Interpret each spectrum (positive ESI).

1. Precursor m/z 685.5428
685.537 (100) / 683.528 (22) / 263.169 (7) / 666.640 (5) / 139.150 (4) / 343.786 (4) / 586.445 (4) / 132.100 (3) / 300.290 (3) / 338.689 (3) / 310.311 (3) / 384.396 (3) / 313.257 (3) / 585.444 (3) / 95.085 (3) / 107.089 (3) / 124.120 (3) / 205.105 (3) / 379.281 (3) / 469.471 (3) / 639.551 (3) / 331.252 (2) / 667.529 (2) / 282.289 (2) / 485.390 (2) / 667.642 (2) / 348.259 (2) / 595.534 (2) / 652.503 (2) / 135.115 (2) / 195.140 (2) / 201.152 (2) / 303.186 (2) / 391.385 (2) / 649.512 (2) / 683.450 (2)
Neutral losses: H2O to 667.529. By mass alone: 139.150 C10H19+. Retention 13.8 min.

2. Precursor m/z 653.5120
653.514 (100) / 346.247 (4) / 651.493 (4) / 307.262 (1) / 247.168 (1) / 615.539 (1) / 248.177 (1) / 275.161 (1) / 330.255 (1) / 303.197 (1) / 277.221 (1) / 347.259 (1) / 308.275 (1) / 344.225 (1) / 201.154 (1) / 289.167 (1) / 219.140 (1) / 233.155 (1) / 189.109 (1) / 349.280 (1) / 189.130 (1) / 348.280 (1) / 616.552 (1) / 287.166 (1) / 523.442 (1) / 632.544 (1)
Best ion formula, uncertain: C40H70NaO5+. This ion alone may not settle the call. Retention 13.9 min.
Peaks: 189.130: C13H17O+ | 219.140: C14H19O2+ | 275.161: C15H24NaO3+ | 277.221: C18H29O2+ | 349.280: C22H37O3+ | 653.514: precursor

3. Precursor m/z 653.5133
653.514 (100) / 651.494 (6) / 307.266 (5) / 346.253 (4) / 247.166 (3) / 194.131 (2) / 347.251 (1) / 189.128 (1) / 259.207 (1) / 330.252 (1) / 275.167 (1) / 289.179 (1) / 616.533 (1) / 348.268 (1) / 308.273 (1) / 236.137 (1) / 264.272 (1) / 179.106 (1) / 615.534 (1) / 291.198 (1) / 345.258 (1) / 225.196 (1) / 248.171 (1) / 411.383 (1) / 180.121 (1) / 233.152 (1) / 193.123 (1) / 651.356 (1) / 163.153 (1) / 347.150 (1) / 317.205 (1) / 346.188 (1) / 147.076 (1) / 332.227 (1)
Best ion formula, uncertain: C40H70NaO5+. This ion alone may not settle the call. Retention 13.9 min.
Peaks: 233.152: C13H22NaO2+ | 247.166: C14H24NaO2+ | 275.167: C17H23O3+ | 411.383: C26H51O3+ | 653.514: precursor

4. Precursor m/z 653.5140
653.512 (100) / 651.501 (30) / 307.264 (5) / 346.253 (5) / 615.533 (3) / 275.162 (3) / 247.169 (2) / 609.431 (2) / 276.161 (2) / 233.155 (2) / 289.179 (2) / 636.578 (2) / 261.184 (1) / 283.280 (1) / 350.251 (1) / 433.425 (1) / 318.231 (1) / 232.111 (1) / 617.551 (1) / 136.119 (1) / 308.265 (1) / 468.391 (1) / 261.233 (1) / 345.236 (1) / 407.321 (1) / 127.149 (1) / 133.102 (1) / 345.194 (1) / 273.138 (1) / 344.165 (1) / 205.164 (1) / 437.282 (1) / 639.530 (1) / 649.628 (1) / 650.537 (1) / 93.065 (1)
Best ion formula, uncertain: C40H70NaO5+. This ion alone may not settle the call. Retention 13.7 min.

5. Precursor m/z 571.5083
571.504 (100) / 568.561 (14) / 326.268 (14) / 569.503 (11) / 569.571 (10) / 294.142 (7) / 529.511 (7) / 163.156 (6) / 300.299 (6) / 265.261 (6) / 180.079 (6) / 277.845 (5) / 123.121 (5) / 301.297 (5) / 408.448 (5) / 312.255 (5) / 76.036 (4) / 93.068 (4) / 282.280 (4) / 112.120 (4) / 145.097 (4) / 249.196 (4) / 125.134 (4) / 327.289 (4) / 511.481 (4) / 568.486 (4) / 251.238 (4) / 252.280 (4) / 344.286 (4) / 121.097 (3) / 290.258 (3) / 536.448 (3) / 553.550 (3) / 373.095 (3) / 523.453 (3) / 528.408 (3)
By mass alone: 163.156 C6H19N4O+, 145.097 C6H13N2O2+, 125.134 C9H17+. Retention 13.8 min.

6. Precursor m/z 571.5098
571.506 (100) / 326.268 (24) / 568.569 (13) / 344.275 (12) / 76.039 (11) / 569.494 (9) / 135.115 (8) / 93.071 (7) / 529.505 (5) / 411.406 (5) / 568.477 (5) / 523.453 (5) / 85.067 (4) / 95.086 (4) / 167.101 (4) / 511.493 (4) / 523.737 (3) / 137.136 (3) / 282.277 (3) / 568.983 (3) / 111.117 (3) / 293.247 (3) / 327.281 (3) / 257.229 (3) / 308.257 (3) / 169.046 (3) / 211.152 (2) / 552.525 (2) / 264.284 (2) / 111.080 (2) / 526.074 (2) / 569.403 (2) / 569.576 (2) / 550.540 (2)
Best ion formula, uncertain: C36H68NaO3+. This ion alone may not settle the call. Retention 13.8 min.

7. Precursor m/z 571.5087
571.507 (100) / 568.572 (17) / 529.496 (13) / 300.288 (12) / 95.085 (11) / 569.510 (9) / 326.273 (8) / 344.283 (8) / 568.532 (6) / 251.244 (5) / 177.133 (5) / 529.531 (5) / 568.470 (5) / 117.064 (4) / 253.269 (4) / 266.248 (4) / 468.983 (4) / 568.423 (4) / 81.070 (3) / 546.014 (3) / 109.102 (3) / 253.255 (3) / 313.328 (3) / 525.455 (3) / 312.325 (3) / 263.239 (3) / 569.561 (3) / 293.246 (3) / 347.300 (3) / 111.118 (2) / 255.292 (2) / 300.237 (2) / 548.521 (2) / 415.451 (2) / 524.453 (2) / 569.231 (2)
Neutral losses: C2H2O to 529.496. By mass alone: 111.118 C8H15+. Retention 13.8 min.

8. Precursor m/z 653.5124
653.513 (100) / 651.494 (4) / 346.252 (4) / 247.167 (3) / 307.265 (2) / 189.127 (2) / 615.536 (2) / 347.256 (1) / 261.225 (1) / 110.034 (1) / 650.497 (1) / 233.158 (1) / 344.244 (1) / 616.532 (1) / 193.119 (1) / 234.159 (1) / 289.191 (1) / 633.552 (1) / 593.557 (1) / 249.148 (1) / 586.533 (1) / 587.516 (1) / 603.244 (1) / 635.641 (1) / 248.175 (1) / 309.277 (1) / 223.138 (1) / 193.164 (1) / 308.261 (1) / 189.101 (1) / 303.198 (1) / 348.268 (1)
Best ion formula, uncertain: C40H70NaO5+. This ion alone may not settle the call. Retention 13.9 min.
Peaks: 193.119: C10H18NaO2+ | 233.158: C15H21O2+ | 247.167: C14H24NaO2+ | 261.225: C18H29O+ | 653.513: precursor

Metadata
Organism or sample type: Mus musculus
MS platform: maXis
Preparation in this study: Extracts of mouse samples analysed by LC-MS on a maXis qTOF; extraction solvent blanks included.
Model: MUP-uPA
Genotype: Cd8a knockout
Title: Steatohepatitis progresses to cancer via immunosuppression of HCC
Tags: HCC, NAFLD, NASH
Accession: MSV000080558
